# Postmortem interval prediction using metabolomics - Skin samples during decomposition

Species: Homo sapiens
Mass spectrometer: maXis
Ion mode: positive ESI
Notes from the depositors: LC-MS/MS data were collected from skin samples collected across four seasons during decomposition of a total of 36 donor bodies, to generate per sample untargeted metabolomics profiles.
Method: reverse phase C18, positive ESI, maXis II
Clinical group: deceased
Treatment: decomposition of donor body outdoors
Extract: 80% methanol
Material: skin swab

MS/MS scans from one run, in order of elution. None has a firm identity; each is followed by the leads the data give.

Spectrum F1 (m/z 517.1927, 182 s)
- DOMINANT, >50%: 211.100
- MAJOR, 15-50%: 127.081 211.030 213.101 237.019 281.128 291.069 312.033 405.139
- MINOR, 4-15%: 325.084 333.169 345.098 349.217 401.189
Candidate ion formulas, none certain: C24H29N4O9+ (score 0.14, explains 91%).

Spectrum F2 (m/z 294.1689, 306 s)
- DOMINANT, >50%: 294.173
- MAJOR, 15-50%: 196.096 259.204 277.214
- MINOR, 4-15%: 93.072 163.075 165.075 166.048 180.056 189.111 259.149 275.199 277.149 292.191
Low-mass fragments fit 93.072 C7H9+.

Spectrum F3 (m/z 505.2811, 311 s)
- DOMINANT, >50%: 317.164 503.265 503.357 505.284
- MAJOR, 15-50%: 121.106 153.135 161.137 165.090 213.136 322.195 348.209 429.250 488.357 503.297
Unknown.

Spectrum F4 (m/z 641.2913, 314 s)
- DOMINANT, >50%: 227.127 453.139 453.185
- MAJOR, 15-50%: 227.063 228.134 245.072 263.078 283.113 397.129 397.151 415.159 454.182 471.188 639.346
Candidate ion formulas, none certain: C28H50O14P+ (score 0.20, explains 87%).

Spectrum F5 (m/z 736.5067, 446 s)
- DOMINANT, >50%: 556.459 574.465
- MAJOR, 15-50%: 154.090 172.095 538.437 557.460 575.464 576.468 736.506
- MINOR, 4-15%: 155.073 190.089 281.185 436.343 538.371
Candidate ion formulas, none certain: C38H75NO10P+ (score 0.11, explains 93%).

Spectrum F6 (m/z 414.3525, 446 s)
- DOMINANT, >50%: 104.072 [C4H10NO2+] 414.357 [C24H48NO4+ precursor]
- MAJOR, 15-50%: 396.345 [C24H46NO3+ loss of H2O] 397.352
- MINOR, 4-15%: 97.101 [C7H13+] 105.075 130.049 [C5H8NO3+] 293.270 394.363 396.293
- TRACE, <4%: 265.290 294.293 382.328 397.273
Best ion formula, uncertain: C24H48NO4+. A better scan would help confirm this.

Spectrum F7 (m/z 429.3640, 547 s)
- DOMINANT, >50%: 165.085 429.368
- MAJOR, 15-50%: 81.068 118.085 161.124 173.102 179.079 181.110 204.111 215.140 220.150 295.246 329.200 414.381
Low-mass fragments fit 118.085 C5H12NO2+.

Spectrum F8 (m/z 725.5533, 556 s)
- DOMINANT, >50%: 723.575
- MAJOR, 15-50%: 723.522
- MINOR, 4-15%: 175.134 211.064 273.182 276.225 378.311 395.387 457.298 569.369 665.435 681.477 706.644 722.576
Best ion formula, uncertain: C42H77O9+. This ion alone may not settle the call.
